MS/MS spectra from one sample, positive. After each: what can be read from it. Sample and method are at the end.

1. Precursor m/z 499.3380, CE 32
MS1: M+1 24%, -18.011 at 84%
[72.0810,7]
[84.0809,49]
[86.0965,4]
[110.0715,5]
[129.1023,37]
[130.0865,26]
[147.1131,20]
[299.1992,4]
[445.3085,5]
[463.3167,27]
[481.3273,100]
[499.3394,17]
Fragment formulas: 481.3273 C26H45N2O6+, 129.1023 C6H13N2O+, 84.0809 C5H10N+. C26H47N2O7+; most likely C26H46N2O7 as [M+H]+. No structure assigned. Confidence 0.81. Elutes at 459 s.

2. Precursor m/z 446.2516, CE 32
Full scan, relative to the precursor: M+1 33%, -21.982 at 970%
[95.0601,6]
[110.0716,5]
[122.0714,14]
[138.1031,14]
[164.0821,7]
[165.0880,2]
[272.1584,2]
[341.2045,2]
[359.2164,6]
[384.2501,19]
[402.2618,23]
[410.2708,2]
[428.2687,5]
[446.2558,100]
Neutral losses: CO2 to 402.2618. By mass alone: 138.1031 C7H12N3+, 122.0714 C6H8N3+, 95.0601 C5H7N2+. Elutes at 470 s.

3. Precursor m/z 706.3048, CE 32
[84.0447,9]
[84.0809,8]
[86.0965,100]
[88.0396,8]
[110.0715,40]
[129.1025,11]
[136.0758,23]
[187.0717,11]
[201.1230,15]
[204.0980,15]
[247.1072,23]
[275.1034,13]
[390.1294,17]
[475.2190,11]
By mass alone: 136.0758 C8H10NO+, 110.0715 C5H8N3+, 86.0965 C5H12N+. Commonly read as 136.0758 (tyrosine immonium), 110.0715 (histidine immonium), 86.0965 (leucine or isoleucine immonium), though other structures fit. The spectrum may be mixed. Elutes at 459 s.

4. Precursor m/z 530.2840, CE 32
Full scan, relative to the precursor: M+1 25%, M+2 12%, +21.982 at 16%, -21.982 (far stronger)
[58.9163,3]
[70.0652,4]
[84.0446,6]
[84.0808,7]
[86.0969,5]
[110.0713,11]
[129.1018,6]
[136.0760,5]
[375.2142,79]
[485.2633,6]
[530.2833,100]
By mass alone: 110.0713 C5H8N3+, 84.0808 C5H10N+, 84.0446 C4H6NO+. Elutes at 460 s.

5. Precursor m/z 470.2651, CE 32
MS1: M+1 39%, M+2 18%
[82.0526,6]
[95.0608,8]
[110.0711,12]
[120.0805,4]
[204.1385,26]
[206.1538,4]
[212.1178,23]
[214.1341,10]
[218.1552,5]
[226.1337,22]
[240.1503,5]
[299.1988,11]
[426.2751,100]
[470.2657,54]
Assigned ions: 426.2751 C25H36N3O3+, 212.1178 C13H14N3+, 204.1385 C13H18NO+. Ion formula probably C26H36N3O5+. Confidence 0.82. Elutes at 467 s.

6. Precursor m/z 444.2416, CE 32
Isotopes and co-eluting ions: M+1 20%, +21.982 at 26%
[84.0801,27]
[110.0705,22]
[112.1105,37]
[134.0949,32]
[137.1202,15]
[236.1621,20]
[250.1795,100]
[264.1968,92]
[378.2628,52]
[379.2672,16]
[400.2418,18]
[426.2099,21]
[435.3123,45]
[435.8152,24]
Candidate ion formulas, none certain: C22H38NO6S+ (45% of fragment height). Elutes at 464 s.

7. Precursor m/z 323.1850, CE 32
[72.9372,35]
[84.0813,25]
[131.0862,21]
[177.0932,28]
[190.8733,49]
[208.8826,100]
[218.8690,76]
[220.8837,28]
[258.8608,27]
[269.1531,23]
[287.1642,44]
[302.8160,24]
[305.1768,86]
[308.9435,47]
Neutral losses: 2 H2O to 287.1642. By mass alone: 131.0862 C10H11+, 84.0813 C5H10N+. Commonly read as 84.0813 (lysine or pipecolate immonium), though other structures fit. The spectrum may be mixed. Elutes at 464 s.

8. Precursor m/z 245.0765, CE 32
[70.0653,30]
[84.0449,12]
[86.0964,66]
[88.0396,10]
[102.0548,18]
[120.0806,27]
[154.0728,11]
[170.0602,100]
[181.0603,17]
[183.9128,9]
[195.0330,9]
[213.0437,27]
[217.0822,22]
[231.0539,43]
Ion formula probably C9H13N2O6+. This spectrum alone may not be enough to confirm it. The spectrum may be mixed. Elutes at 463 s.

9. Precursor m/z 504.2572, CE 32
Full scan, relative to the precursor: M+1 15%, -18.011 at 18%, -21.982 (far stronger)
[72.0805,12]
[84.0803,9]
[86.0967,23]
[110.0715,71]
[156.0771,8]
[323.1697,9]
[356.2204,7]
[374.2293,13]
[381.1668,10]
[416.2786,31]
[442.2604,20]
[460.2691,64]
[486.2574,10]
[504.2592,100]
Ion formula C25H39NNaO8+; adduct and structure open. Another ion of the same compound would help confirm this. Elutes at 461 s.

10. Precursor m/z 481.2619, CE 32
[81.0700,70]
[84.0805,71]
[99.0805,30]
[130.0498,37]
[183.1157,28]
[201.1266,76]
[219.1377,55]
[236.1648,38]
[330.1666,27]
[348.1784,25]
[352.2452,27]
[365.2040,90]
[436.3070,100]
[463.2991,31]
By mass alone: 130.0498 C5H8NO3+, 84.0805 C5H10N+, 81.0700 C6H9+. Commonly read as 84.0805 (lysine or pipecolate immonium), though other structures fit. The spectrum may be mixed. Elutes at 469 s.

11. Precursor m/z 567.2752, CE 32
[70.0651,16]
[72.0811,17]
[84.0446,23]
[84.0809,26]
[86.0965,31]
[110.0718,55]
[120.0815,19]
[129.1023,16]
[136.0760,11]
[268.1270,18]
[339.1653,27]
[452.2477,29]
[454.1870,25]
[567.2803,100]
By mass alone: 110.0718 C5H8N3+, 86.0965 C5H12N+, 84.0809 C5H10N+. Commonly read as 110.0718 (histidine immonium), 86.0965 (leucine or isoleucine immonium), 84.0809 (lysine or pipecolate immonium), though other structures fit. The spectrum may be mixed. Elutes at 461 s.

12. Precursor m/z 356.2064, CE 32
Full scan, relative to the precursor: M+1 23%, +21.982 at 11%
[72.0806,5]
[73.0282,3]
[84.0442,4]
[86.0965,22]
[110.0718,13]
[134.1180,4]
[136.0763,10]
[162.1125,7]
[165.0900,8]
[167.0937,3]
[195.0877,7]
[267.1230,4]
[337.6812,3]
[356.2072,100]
By mass alone: 136.0763 C8H10NO+, 110.0718 C5H8N3+, 86.0965 C5H12N+. Commonly read as 136.0763 (tyrosine immonium), 110.0718 (histidine immonium), 86.0965 (leucine or isoleucine immonium), though other structures fit. Elutes at 469 s.

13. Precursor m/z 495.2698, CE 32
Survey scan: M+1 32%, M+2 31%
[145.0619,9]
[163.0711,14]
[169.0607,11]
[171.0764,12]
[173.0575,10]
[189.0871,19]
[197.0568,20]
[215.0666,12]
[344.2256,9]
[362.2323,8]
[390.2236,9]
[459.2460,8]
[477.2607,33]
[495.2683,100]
Neutral losses: H2O to 477.2607. By mass alone: 171.0764 C7H11N2O3+, 169.0607 C7H9N2O3+. Elutes at 469 s.

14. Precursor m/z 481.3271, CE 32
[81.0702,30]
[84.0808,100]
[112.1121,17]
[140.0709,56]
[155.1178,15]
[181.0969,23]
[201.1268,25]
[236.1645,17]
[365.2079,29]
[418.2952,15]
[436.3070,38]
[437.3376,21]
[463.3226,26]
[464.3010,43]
Assigned ions: 140.0709 C7H10NO2+, 84.0808 C5H10N+. Ion formula probably C26H45N2O6+. Confidence 0.76. The spectrum may be mixed. Elutes at 467 s.

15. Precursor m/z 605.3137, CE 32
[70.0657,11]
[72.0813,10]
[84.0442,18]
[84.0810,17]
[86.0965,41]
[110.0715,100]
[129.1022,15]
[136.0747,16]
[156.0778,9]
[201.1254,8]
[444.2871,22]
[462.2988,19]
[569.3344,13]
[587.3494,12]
Ion formula probably C25H45N6O11+. This spectrum alone may not be enough to confirm it. Confidence 0.60. The spectrum may be mixed. Elutes at 463 s.

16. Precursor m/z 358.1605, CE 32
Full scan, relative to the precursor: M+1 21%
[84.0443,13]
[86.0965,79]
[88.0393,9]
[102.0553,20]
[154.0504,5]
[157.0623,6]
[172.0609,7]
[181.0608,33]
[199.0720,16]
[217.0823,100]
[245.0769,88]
Assigned ions: 245.0769 C9H13N2O6+, 217.0823 C8H13N2O5+, 181.0608 C8H9N2O3+, 86.0965 C5H12N+. Ion formula probably C15H24N3O7+. Confidence 0.83. Elutes at 462 s.

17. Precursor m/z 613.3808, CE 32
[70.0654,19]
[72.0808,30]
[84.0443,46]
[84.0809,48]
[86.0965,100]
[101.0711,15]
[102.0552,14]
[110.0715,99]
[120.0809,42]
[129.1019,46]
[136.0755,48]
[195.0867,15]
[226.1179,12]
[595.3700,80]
Candidate ion formulas, none certain: C30H53N4O9+ (91% of fragment height). The first would be C30H52N4O9 as [M+H]+. If C30H53N4O9+: fragments: 110.0715 C5H8N3+, 86.0965 C5H12N+. Neutral losses: H2O to 595.3700. The spectrum may be mixed. Elutes at 460 s.

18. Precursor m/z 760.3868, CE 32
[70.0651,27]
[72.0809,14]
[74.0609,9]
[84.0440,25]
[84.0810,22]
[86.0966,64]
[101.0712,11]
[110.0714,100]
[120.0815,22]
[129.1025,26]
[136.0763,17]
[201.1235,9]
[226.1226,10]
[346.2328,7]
By mass alone: 110.0714 C5H8N3+, 86.0966 C5H12N+, 70.0651 C4H8N+. Commonly read as 110.0714 (histidine immonium), 86.0966 (leucine or isoleucine immonium), 70.0651 (proline immonium), though other structures fit. Elutes at 466 s.

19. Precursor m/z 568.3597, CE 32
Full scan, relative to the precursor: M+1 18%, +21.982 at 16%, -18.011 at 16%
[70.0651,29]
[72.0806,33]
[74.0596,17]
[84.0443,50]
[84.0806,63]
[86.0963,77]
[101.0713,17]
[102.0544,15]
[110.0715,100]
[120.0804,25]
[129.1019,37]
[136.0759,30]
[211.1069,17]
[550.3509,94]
Candidate ion formulas, none certain: C29H50N3O8+ (83% of fragment height). Neutral losses: H2O to 550.3509. By mass alone: 110.0715 C5H8N3+, 86.0963 C5H12N+, 84.0806 C5H10N+. Commonly read as 110.0715 (histidine immonium), 86.0963 (leucine or isoleucine immonium), 84.0806 (lysine or pipecolate immonium), though other structures fit. Elutes at 463 s.

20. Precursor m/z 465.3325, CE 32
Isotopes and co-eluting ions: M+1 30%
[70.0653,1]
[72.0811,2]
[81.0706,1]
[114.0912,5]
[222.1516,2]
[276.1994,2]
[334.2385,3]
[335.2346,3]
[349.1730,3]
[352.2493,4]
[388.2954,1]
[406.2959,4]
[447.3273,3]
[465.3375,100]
Candidate ion formulas, none certain: C26H45N2O5+ (56% of fragment height). By mass alone: 114.0912 C6H12NO+, 72.0811 C4H10N+, 70.0653 C4H8N+. Commonly read as 70.0653 (proline immonium), though other structures fit. Elutes at 461 s.

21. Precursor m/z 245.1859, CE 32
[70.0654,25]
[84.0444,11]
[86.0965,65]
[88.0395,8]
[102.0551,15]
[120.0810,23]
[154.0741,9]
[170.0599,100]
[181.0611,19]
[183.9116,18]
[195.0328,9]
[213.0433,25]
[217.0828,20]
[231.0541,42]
Ion formula C12H25N2O3+; adduct and structure open. A better scan would help confirm this. Much of the strong signal is not assigned to this ion. The spectrum may be mixed. Elutes at 463 s.

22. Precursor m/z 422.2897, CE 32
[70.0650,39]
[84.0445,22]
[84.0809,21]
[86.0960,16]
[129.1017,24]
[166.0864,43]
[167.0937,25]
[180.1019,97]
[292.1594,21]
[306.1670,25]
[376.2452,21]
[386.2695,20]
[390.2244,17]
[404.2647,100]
Ion formula probably C24H40NO5+. A better scan would help confirm this. Confidence 0.86. The spectrum may be mixed. Elutes at 467 s.

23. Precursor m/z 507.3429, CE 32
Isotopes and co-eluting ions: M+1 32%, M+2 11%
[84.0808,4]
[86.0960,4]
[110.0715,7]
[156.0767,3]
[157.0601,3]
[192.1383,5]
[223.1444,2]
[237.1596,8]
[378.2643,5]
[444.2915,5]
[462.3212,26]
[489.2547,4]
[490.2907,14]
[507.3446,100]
Neutral losses: CH3NO to 462.3212. By mass alone: 110.0715 C5H8N3+, 86.0960 C5H12N+, 84.0808 C5H10N+. Commonly read as 110.0715 (histidine immonium), 86.0960 (leucine or isoleucine immonium), 84.0808 (lysine or pipecolate immonium), though other structures fit. Elutes at 467 s.

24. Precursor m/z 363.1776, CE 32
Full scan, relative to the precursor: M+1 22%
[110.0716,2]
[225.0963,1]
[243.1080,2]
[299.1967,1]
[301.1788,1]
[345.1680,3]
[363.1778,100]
Ion formula probably C18H28NaO6+. A better scan would help confirm this. Elutes at 462 s.

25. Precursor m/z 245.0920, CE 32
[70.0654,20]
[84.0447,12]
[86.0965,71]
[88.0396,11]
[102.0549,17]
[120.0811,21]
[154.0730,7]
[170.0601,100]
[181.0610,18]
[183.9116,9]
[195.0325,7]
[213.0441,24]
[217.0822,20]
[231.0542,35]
Ion formula probably C13H13N2O3+. This spectrum alone may not be enough to confirm it. Confidence 0.80. The spectrum may be mixed. Elutes at 463 s.

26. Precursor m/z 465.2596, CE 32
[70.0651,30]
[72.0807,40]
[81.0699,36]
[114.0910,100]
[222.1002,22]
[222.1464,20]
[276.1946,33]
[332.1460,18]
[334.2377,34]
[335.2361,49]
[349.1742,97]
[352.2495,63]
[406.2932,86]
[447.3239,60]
Fragment formulas: 352.2495 C20H34NO4+, 114.0910 C6H12NO+, 72.0807 C4H10N+. Ion formula probably C24H37N2O7+. Confidence 0.55. The spectrum may be mixed. Elutes at 460 s.
Possible structures for C24H33NO7 [M+NH4]+ (probability): COc1c(C)c2c(c(OC)c1CC=C(C)CCC(=O)OCCN1CCOCC1)C(=O)OC2 13% | not listed 87%

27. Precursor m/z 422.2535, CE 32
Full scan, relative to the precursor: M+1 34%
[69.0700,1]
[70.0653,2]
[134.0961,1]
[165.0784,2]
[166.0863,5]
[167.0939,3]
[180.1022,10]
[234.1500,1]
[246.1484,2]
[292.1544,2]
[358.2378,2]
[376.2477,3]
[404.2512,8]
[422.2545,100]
Assigned ions: 180.1022 C10H14NO2+, 166.0863 C9H12NO2+. Ion formula probably C23H36NO6+. Confidence 0.59. Elutes at 465 s.

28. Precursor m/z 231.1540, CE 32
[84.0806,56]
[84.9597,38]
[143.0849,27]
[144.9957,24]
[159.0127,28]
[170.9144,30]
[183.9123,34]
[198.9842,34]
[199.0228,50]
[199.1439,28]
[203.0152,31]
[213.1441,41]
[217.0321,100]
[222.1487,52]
Neutral losses: H2O to 213.1441. By mass alone: 84.0806 C5H10N+. Commonly read as 84.0806 (lysine or pipecolate immonium), though other structures fit. Elutes at 468 s.

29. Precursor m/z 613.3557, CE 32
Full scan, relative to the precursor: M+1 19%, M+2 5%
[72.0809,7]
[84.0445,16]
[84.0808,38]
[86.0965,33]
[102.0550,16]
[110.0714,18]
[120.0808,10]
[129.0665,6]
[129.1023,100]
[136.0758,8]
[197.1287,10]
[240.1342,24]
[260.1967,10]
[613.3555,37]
Fragments: 129.1023 C6H13N2O+, 86.0965 C5H12N+, 84.0808 C5H10N+. Ion formula probably C28H49N6O9+. Confidence 0.78. Elutes at 462 s.

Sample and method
Organism or sample type: Homo sapiens
Acquired on: Thermo Q Exactive HF-X Orbitrap
Run details: clinical group: normal semen quality; material: seminal plasma; birth outcome: Not-live birth; chromatography: Reversed phase; Acquity UPLC HSS T3 C18 (100 x 2.1mm, 1.8um); seminal quality: NSQ
Data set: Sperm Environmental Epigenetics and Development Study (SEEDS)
